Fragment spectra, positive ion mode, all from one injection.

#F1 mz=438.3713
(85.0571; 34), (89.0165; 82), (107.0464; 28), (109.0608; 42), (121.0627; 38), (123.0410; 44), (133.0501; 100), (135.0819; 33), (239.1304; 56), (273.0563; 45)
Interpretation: No formula scored well. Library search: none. RT = 3.8 min

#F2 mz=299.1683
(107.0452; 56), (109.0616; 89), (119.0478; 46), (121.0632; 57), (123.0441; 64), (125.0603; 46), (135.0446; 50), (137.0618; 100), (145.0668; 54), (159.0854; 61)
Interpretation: No formula scored well. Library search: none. RT = 2.9 min

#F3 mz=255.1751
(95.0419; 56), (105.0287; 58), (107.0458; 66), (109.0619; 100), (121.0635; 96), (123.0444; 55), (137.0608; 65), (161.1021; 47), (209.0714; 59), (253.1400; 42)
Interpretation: No formula scored well. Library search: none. RT = 3.2 min

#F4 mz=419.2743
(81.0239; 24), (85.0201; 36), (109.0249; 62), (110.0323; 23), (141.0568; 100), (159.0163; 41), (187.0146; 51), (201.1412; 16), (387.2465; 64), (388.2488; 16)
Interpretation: Neutral losses: CH4O to 387.2465. No formula scored well. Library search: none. RT = 3.7 min

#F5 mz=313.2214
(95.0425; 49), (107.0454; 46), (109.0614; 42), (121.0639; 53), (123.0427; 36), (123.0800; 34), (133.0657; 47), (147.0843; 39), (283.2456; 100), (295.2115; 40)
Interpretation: No formula scored well. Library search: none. RT = 3.3 min

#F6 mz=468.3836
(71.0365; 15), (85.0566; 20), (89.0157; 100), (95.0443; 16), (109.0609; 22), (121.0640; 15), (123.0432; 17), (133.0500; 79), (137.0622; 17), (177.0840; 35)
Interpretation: Small ions: 133.0500 C5H9O4+. No formula scored well. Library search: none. RT = 3.7 min

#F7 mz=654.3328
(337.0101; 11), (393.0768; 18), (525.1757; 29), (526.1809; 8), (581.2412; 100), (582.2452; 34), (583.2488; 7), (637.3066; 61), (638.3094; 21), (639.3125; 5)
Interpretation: Best ion formula, uncertain: C33H54NO8P2+. The call may need more than this one scan. Confidence 0.69. RT = 3.9 min.
Chance of each structure for C33H50O8P2 [M+NH4]+: CC(C)(C)c1ccc(OP2(=O)OCC3(CO2)COP(=O)(Oc2ccc(C(C)(C)C)cc2C(C)(C)C)OC3)c(C(C)(C)C)c1: 0.34; something else: 0.66
Annotated peaks: m/z 581.2412 C29H43O8P2+ (C4H11N lost); m/z 637.3066 C33H51O8P2+ (NH3 lost)

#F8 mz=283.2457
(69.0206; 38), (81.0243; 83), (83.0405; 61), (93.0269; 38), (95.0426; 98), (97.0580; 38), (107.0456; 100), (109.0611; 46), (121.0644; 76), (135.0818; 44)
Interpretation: No formula scored well. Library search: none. RT = 3.6 min

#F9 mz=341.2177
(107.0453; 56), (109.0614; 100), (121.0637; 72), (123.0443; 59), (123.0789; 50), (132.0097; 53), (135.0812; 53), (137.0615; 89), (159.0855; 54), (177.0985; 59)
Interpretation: No formula scored well. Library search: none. RT = 3.1 min

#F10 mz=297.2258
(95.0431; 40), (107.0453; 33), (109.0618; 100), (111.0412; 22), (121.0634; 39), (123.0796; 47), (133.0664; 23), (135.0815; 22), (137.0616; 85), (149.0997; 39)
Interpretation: No formula scored well. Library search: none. RT = 3.4 min

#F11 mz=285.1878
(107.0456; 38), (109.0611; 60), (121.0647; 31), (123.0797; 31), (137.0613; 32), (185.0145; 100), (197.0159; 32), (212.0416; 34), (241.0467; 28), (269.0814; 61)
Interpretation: No formula scored well. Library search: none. RT = 3.1 min

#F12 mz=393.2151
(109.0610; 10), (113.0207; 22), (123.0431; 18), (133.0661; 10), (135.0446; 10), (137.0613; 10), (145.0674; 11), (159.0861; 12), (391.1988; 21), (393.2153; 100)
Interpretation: No formula scored well. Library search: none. RT = 3.0 min

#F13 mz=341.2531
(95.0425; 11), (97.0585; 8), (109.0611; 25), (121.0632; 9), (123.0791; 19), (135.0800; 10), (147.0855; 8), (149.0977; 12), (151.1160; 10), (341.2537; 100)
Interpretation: Small ions: 135.0800 C9H11O+. No formula scored well. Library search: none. RT = 3.8 min

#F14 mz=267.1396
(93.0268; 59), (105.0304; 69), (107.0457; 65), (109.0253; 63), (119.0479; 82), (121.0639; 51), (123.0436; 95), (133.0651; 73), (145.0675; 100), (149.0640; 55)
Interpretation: No formula scored well. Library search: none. RT = 2.8 min

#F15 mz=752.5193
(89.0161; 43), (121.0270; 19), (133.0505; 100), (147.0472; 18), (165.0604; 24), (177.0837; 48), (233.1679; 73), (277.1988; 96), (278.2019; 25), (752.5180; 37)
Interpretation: Small ions: 133.0505 C6H5N4+. No formula scored well. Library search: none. RT = 3.5 min

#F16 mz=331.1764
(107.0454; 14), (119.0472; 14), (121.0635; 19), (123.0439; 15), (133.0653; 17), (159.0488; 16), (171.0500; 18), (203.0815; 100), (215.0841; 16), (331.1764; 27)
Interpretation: No formula scored well. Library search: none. RT = 2.9 min

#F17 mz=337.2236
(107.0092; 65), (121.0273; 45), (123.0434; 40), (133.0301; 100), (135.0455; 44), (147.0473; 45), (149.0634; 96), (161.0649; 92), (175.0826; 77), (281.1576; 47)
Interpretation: No formula scored well. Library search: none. RT = 3.0 min

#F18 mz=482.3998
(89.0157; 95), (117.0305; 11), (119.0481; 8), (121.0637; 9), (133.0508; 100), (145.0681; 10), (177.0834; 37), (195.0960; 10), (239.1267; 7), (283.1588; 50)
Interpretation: Small ions: 133.0508 C6H5N4+. No formula scored well. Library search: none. RT = 3.8 min

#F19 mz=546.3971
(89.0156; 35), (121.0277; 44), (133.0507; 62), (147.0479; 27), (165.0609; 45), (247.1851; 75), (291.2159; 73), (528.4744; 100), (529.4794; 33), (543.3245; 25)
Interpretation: Small ions: 133.0507 C6H5N4+. No formula scored well. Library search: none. RT = 3.6 min

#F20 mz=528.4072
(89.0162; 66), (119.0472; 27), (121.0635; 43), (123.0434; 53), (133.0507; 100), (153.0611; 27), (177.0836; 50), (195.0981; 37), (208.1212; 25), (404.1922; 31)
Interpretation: Small ions: 133.0507 C6H5N4+. No formula scored well. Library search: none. RT = 3.3 min

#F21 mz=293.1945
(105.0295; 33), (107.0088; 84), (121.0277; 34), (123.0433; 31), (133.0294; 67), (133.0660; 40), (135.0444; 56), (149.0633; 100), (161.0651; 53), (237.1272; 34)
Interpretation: No formula scored well. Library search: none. RT = 3.0 min

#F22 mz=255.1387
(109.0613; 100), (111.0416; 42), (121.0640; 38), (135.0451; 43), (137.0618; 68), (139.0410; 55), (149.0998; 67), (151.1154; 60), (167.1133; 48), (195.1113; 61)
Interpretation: No formula scored well. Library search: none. RT = 3.0 min

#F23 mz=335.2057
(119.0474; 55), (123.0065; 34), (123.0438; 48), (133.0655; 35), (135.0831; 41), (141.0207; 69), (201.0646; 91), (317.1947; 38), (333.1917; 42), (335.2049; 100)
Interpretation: Neutral losses: H2O to 317.1947. No formula scored well. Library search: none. RT = 3.2 min

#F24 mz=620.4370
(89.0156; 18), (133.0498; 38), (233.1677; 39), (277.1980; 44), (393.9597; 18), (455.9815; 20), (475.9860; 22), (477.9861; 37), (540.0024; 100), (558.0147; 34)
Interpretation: Best ion formula, uncertain: C32H62NO10+. The call may need more than this one scan. Much of the strong signal is not assigned to this ion. RT = 3.5 min

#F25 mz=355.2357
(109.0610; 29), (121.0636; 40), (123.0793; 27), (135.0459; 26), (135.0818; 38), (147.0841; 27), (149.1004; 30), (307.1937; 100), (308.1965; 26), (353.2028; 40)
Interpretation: No formula scored well. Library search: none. RT = 3.1 min

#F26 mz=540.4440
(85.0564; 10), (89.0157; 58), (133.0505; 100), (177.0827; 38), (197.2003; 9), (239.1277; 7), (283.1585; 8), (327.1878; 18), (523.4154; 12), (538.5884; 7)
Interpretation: Neutral losses: NH3 to 523.4154. Small ions: 133.0505 C6H5N4+. No formula scored well. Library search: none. RT = 3.9 min

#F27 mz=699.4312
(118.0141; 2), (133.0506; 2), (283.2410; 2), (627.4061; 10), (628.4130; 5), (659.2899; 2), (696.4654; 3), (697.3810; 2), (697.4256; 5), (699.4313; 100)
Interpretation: Small ions: 133.0506 C6H5N4+. No formula scored well. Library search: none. RT = 4.0 min

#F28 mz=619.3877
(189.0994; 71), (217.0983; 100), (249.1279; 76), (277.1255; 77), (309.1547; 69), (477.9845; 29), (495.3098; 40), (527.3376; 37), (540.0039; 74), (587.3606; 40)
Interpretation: Neutral losses: CH4O to 587.3606. No formula scored well. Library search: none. RT = 3.9 min

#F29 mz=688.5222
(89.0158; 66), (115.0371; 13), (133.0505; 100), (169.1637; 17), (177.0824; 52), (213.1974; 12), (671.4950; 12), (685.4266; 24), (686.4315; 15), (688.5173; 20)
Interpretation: Neutral losses: NH3 to 671.4950. Small ions: 133.0505 C6H5N4+. No formula scored well. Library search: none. RT = 3.7 min

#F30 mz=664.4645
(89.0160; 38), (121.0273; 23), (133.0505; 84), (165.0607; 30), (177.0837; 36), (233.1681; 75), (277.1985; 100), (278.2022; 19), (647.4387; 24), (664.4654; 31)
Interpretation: Small ions: 133.0505 C6H5N4+. No formula scored well. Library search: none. RT = 3.5 min

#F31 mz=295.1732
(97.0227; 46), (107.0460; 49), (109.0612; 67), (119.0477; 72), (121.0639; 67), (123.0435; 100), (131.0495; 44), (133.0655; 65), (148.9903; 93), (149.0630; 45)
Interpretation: No formula scored well. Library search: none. RT = 3.1 min

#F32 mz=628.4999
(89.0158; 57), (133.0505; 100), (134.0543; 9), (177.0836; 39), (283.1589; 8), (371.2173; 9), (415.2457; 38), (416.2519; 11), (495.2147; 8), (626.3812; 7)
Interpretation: Small ions: 133.0505 C6H5N4+. No formula scored well. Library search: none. RT = 3.9 min

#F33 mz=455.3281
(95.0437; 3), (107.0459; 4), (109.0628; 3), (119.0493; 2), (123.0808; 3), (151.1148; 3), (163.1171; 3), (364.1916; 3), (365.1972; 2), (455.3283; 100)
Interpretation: Best ion formula, uncertain: C28H43N2O3+. This ion alone may not settle the call. RT = 4.1 min

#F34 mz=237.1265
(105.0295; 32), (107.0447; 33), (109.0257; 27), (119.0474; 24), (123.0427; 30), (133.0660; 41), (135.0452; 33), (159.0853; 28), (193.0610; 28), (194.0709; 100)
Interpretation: No formula scored well. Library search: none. RT = 2.8 min

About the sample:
Species: Pseudo-nitzschia multistriata
Mass spectrometer: impact HD
Study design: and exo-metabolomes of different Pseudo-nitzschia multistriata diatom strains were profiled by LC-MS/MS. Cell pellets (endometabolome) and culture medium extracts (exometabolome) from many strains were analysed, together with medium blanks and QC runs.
Run details: extract: methanol; C18 solid phase extraction; material: culture supernatant (exometabolome)
Data set: Pseudo-nitzschia multistriata
Accession: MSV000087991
